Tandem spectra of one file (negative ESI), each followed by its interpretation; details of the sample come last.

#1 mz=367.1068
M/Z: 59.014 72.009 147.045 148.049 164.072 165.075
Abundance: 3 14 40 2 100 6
Ranked ion formulas (unconfirmed): C16H20N2O6P- (92% of fragment height); C17H20ClN2O5- (92% of fragment height). The first would be C16H21N2O6P as [M-H]-. Under C16H20N2O6P-: assigned ions: 164.072 C9H10NO2-, 147.045 C9H7O2-, 72.009 C2H2NO2-. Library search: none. Energy setting: 27.5.

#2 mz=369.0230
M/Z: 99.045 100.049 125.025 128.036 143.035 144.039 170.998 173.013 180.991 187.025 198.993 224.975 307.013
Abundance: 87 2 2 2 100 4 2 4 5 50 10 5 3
Low-mass fragments fit 143.035 C6H7O4-, 99.045 C5H7O2-. No confident formula. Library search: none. Energy setting: 27.5.

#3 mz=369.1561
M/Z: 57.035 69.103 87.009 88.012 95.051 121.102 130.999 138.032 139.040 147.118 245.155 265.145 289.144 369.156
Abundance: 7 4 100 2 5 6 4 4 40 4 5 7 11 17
Ion formula probably C18H25O8-. Estimated probability 0.72. Energy setting: 27.5.
Peak formulas, by exact mass: m/z 57.035 C3H5O-; m/z 87.009 C3H3O3-; m/z 95.051 C6H7O-; m/z 121.102 C9H13-; m/z 130.999 C4H3O5-; m/z 139.040 C7H7O3-; m/z 147.118 C11H15-; m/z 245.155 C16H21O2-; m/z 265.145 C15H21O4-; m/z 369.156 C18H25O8- (precursor)

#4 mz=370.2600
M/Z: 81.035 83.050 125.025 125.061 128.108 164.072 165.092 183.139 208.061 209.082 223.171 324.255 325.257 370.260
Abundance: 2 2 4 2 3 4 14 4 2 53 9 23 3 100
Neutral losses: CH2O2 to 324.255. Low-mass fragments fit 128.108 C7H14NO-, 125.025 C6H5O3-. No confident formula. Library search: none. Energy setting: 27.5.

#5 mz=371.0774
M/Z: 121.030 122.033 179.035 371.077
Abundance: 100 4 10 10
Ion C19H15O8-, likely [M-H]- of C19H16O8; structure open. Estimated probability 0.85. Energy setting: 27.5.
Peak formulas, by exact mass: m/z 121.030 C7H5O2-; m/z 179.035 C9H7O4-; m/z 371.077 C19H15O8- (precursor)

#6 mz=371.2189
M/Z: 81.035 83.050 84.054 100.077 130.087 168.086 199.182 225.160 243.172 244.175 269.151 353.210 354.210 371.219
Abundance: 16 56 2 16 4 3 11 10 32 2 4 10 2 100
Likely O=C(O)CCCCC(=O)NCCCCCCNC(=O)CCCCC(=O)O (C18H32N2O6, [M-H]-). Estimated probability 0.78. Energy setting: 27.5.
Peak formulas, by exact mass: m/z 81.035 C5H5O-; m/z 83.050 C5H7O-; m/z 100.077 C5H10NO-; m/z 130.087 C6H12NO2-; m/z 199.182 C11H23N2O-; m/z 225.160 C12H21N2O2-; m/z 243.172 C12H23N2O3- from *NCCCCCCNC(=O)CCCCC(=O)O; m/z 269.151 C13H21N2O4- from *C(=O)NCCCCCCNC(=O)CCCCC(=O)O; m/z 353.210 C18H29N2O5-; m/z 371.219 C18H31N2O6- (precursor)
Structure candidates for C18H32N2O6 [M-H]-, most likely first: 78% O=C(O)CCCCC(=O)NCCCCCCNC(=O)CCCCC(=O)O; 22% none of these

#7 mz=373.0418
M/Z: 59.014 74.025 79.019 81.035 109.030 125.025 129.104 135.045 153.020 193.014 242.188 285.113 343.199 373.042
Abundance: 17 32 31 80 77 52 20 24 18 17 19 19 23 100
Low-mass fragments fit 129.104 C6H13N2O-, 125.025 C6H5O3-, 109.030 C6H5O2-, 81.035 C5H5O-, 79.019 C5H3O-, 74.025 C2H4NO2-, 59.014 C2H3O2-. Commonly read as 74.025 (glycinate), though other structures fit. No confident formula. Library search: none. Energy setting: 27.5.

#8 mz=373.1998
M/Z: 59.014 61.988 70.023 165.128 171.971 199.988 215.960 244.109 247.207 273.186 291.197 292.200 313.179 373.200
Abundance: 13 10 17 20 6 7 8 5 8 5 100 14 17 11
Neutral losses: C2H4O2 to 313.179. Low-mass fragments fit 165.128 C11H17O-, 59.014 C2H3O2-. No confident formula. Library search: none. Energy setting: 27.5.

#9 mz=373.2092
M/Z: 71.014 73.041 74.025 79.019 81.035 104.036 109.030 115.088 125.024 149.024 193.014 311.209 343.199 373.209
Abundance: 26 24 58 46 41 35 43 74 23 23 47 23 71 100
Ion formula probably C16H29N4O6-. Estimated probability 0.59. Energy setting: 27.5.
Peak formulas, by exact mass: m/z 71.014 C3H3O2-; m/z 73.041 C2H5N2O-; m/z 74.025 C2H4NO2-; m/z 79.019 C5H3O-; m/z 81.035 C5H5O-; m/z 104.036 C3H6NO3-; m/z 109.030 C6H5O2-; m/z 115.088 C5H11N2O-; m/z 125.024 C6H5O3-; m/z 149.024 C8H5O3-; m/z 193.014 C9H5O5-; m/z 311.209 C15H27N4O3-; m/z 343.199 C15H27N4O5-; m/z 373.209 C16H29N4O6- (precursor)

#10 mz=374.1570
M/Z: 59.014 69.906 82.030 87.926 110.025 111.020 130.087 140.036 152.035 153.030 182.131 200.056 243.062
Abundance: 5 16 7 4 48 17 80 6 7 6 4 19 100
Ion formula probably C15H24N3O8-. Estimated probability 0.51. Energy setting: 27.5.
Peak formulas, by exact mass: m/z 59.014 C2H3O2-; m/z 82.030 C4H4NO-; m/z 110.025 C5H4NO2-; m/z 111.020 C4H3N2O2-; m/z 130.087 C6H12NO2-; m/z 140.036 C6H6NO3-; m/z 152.035 C7H6NO3-; m/z 153.030 C6H5N2O3-; m/z 200.056 C8H10NO5-; m/z 243.062 C9H11N2O6-

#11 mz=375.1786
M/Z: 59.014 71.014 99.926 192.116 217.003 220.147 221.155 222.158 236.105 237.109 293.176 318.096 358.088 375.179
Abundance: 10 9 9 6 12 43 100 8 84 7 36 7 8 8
Low-mass fragments fit 71.014 C3H3O2-, 59.014 C2H3O2-. No confident formula. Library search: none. Energy setting: 27.5.

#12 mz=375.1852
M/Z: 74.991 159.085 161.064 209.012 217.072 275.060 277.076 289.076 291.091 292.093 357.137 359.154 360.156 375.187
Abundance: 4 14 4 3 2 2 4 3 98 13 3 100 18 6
Ranked ion formulas (unconfirmed): C20H28N2O3P- (55% of fragment height). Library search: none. Energy setting: 27.5.

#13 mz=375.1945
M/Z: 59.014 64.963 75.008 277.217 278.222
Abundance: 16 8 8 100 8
Neutral losses: H3PO4 to 277.217. Low-mass fragments fit 59.014 C2H3O2-. Ranked ion formulas (unconfirmed): C18H32O6P- (63% of fragment height). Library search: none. Energy setting: 27.5.

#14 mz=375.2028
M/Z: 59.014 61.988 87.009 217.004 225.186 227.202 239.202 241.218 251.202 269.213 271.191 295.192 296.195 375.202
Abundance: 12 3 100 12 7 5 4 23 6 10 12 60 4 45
Ion formula probably C18H31O8-. Estimated probability 0.82. Energy setting: 27.5.
Peak formulas, by exact mass: m/z 59.014 C2H3O2-; m/z 87.009 C3H3O3-; m/z 225.186 C14H25O2-; m/z 227.202 C14H27O2-; m/z 239.202 C15H27O2-; m/z 241.218 C15H29O2-; m/z 251.202 C16H27O2-; m/z 269.213 C16H29O3-; m/z 271.191 C15H27O4-; m/z 295.192 C17H27O4-; m/z 375.202 C18H31O8- (precursor)

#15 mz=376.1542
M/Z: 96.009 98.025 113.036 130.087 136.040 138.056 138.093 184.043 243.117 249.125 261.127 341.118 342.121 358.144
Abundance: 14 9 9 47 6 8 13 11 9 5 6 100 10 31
Neutral losses: H2O to 358.144, H2O + NH3 to 341.118. Low-mass fragments fit 138.093 C8H12NO-, 138.056 C7H8NO2-, 130.087 C6H12NO2-, 113.036 C4H5N2O2-, 98.025 C4H4NO2-, 96.009 C4H2NO2-. Ranked ion formulas (unconfirmed): C15H26N3O6S- (80% of fragment height). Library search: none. Energy setting: 27.5.

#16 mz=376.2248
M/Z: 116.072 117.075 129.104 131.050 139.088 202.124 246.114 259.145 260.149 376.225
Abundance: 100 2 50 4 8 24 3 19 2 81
Tentatively Ile-Phe-Val, CCC(C)C(N)C(=O)NC(Cc1ccccc1)C(=O)NC(C(=O)O)C(C)C or a related isomer (C20H31N3O4, [M-H]-). Estimated probability 0.50. Energy setting: 27.5.
Peak formulas, by exact mass: m/z 116.072 C5H10NO2-; m/z 129.104 C6H13N2O-; m/z 131.050 C9H7O-; m/z 139.088 C7H11N2O-; m/z 202.124 C13H16NO-; m/z 259.145 C15H19N2O2-; m/z 376.225 C20H30N3O4- (precursor)
Structure candidates for C20H31N3O4 [M-H]-, most likely first: 34% Ile-Phe-Val, CCC(C)C(N)C(=O)NC(Cc1ccccc1)C(=O)NC(C(=O)O)C(C)C; 12% Leu-Phe-Val, CC(C)CC(N)C(=O)NC(Cc1ccccc1)C(=O)NC(C(=O)O)C(C)C; 5% CNC(C(=O)NC(Cc1ccccc1)C(=O)NC(C(=O)O)C(C)C)C(C)C (in silico); 49% none of these

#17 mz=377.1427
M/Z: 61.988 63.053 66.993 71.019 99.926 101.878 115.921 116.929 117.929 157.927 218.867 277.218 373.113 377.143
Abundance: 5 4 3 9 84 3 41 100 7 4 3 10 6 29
Reads as iron adduct ion (FeC16H32NO3Cl-). Estimated probability 0.59. Energy setting: 27.5.

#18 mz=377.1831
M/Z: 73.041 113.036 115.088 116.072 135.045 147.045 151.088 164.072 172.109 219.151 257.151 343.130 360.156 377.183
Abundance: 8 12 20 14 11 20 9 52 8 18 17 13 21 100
[M-H]- of C18H26N4O5; probably Asn-Val-Phe, CC(C)C(NC(=O)C(N)CC(N)=O)C(=O)NC(Cc1ccccc1)C(=O)O or a near isomer. Class: Polypeptides. Estimated probability 0.82. Energy setting: 27.5.
Peak formulas, by exact mass: m/z 73.041 C2H5N2O-; m/z 113.036 C4H5N2O2-; m/z 115.088 C5H11N2O-; m/z 116.072 C5H10NO2-; m/z 135.045 C8H7O2-; m/z 147.045 C9H7O2-; m/z 151.088 C8H11N2O-; m/z 164.072 C9H10NO2-; m/z 172.109 C7H14N3O2-; m/z 219.151 C13H19N2O-; m/z 257.151 C12H21N2O4-; m/z 360.156 C18H22N3O5-; m/z 377.183 C18H25N4O5- (precursor)
Structure candidates for C18H26N4O5 [M-H]-, most likely first: 82% Asn-Val-Phe, CC(C)C(NC(=O)C(N)CC(N)=O)C(=O)NC(Cc1ccccc1)C(=O)O; 18% none of these

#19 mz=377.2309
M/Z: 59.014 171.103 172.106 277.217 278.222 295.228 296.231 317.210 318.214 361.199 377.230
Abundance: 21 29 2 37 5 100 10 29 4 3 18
Neutral losses: C2H4O2 to 317.210. Low-mass fragments fit 171.103 C9H15O3-, 59.014 C2H3O2-. No confident formula. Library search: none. Energy setting: 27.5.

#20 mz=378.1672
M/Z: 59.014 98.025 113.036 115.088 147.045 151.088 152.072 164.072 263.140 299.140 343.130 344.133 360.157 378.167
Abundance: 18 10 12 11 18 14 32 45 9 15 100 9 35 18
Tentatively Asp-Val-Phe, CC(C)C(NC(=O)C(N)CC(=O)O)C(=O)NC(Cc1ccccc1)C(=O)O or a related isomer (C18H25N3O6, [M-H]-). Class: Polypeptides. Estimated probability 0.66. Energy setting: 27.5.
Peak formulas, by exact mass: m/z 59.014 C2H3O2-; m/z 98.025 C4H4NO2-; m/z 113.036 C4H5N2O2-; m/z 115.088 C5H11N2O-; m/z 147.045 C9H7O2-; m/z 151.088 C8H11N2O-; m/z 152.072 C8H10NO2-; m/z 164.072 C9H10NO2-; m/z 299.140 C17H19N2O3-; m/z 343.130 C18H19N2O5-; m/z 360.157 C18H22N3O5-; m/z 378.167 C18H24N3O6- (precursor)
Structure candidates for C18H25N3O6 [M-H]-, most likely first: 66% Asp-Val-Phe, CC(C)C(NC(=O)C(N)CC(=O)O)C(=O)NC(Cc1ccccc1)C(=O)O; 34% none of these

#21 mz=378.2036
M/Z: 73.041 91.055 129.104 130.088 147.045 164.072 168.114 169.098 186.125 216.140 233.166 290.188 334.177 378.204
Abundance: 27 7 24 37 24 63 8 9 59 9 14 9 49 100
Tentatively Thr-Leu-Phe, CC(C)CC(NC(=O)C(N)C(C)O)C(=O)NC(Cc1ccccc1)C(=O)O or a related isomer (C19H29N3O5, [M-H]-). Class: Polypeptides. Estimated probability 0.50. Energy setting: 27.5.
Peak formulas, by exact mass: m/z 73.041 C2H5N2O-; m/z 91.055 C7H7-; m/z 129.104 C6H13N2O-; m/z 130.088 C6H12NO2-; m/z 147.045 C9H7O2-; m/z 164.072 C9H10NO2-; m/z 168.114 C8H14N3O-; m/z 169.098 C8H13N2O2-; m/z 186.125 C8H16N3O2-; m/z 216.140 C14H18NO-; m/z 233.166 C14H21N2O-; m/z 290.188 C16H24N3O2-; m/z 334.177 C17H24N3O4-; m/z 378.204 C19H28N3O5- (precursor)

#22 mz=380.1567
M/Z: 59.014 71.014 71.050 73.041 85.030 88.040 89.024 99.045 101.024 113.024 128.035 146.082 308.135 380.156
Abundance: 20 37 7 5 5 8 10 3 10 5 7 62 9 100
Tentatively CC(C)(COC1OC(CO)C(O)C(O)C1O)C(O)C(=O)NCCC(=O)O or a related isomer (C15H27NO10, [M-H]-). Class: Fatty Acyls. Estimated probability 0.69. Energy setting: 27.5.
Peak formulas, by exact mass: m/z 59.014 C2H3O2-; m/z 71.014 C3H3O2-; m/z 71.050 C4H7O-; m/z 85.030 C4H5O2-; m/z 88.040 C3H6NO2-; m/z 89.024 C3H5O3-; m/z 99.045 C5H7O2-; m/z 101.024 C4H5O3-; m/z 113.024 C5H5O3-; m/z 128.035 C5H6NO3-; m/z 146.082 C6H12NO3-; m/z 308.135 C12H22NO8-; m/z 380.156 C15H26NO10- (precursor)
Structure candidates for C15H27NO10 [M-H]-, most likely first: 69% CC(C)(COC1OC(CO)C(O)C(O)C1O)C(O)C(=O)NCCC(=O)O; 31% none of these

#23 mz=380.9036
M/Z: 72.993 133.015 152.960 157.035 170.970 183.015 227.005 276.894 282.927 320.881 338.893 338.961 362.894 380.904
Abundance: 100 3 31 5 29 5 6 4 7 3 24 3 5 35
Reads as inorganic or metal-containing ion. Estimated probability 0.65. Energy setting: 27.5.

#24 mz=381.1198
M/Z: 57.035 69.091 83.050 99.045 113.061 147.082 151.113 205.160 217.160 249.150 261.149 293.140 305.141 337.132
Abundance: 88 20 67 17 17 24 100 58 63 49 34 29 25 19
Ranked ion formulas (unconfirmed): C18H21O9- (77% of fragment height). The first would be C18H22O9 as [M-H]-. Under C18H21O9-: assigned ions: 293.140 C16H21O5-, 249.150 C15H21O3-, 151.113 C10H15O-, 147.082 C10H11O-, 113.061 C6H9O2-, 99.045 C5H7O2-, 83.050 C5H7O-, 57.035 C3H5O-. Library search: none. Energy setting: 27.5.

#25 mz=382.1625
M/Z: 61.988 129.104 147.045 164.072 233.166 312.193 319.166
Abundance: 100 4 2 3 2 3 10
Ranked ion formulas (unconfirmed): C17H24N3O7- (69% of fragment height). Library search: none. Energy setting: 27.5.

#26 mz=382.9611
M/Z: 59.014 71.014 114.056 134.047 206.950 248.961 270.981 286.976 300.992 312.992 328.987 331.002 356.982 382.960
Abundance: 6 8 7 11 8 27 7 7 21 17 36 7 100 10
Low-mass fragments fit 134.047 C5H4N5-, 71.014 C3H3O2-, 59.014 C2H3O2-. No confident formula. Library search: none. Energy setting: 27.5.

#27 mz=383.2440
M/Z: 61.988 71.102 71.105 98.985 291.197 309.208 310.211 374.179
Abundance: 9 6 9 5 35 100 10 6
Ranked ion formulas (unconfirmed): C21H35O6- (50% of fragment height). The first would be C21H36O6 as [M-H]-. Under C21H35O6-: main product ions: 309.208 C18H29O4-, 291.197 C18H27O3-. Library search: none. Energy setting: 27.5.

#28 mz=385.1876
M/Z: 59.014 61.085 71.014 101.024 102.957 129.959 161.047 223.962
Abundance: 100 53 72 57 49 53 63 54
Ion formula probably C19H29O8-. Estimated probability 0.51. Energy setting: 27.5.
Peak formulas, by exact mass: m/z 59.014 C2H3O2-; m/z 71.014 C3H3O2-; m/z 101.024 C4H5O3-; m/z 161.047 C6H9O5-

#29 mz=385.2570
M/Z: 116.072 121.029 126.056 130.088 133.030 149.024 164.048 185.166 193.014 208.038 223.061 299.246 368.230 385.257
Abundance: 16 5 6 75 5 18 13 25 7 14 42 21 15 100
Ion formula probably C17H33N6O4-. Estimated probability 0.59. Energy setting: 27.5.
Peak formulas, by exact mass: m/z 116.072 C5H10NO2-; m/z 121.029 C7H5O2-; m/z 126.056 C6H8NO2-; m/z 130.088 C6H12NO2-; m/z 133.030 C8H5O2-; m/z 149.024 C8H5O3-; m/z 164.048 C9H8O3-•; m/z 185.166 C10H21N2O-; m/z 299.246 C15H31N4O2-; m/z 368.230 C17H30N5O4-; m/z 385.257 C17H33N6O4- (precursor)
Structure candidates for C17H34N6O4 [M-H]-, most likely first: 9% Arg-Val-Ile, CCC(C)C(NC(=O)C(NC(=O)C(N)CCCN=C(N)N)C(C)C)C(=O)O; 8% Val-Arg-Ile, CCC(C)C(NC(=O)C(CCCN=C(N)N)NC(=O)C(N)C(C)C)C(=O)O; 7% Val-Arg-Leu, CC(C)CC(NC(=O)C(CCCN=C(N)N)NC(=O)C(N)C(C)C)C(=O)O; 7% Arg-Val-Leu, CC(C)CC(NC(=O)C(NC(=O)C(N)CCCN=C(N)N)C(C)C)C(=O)O; 69% none of these
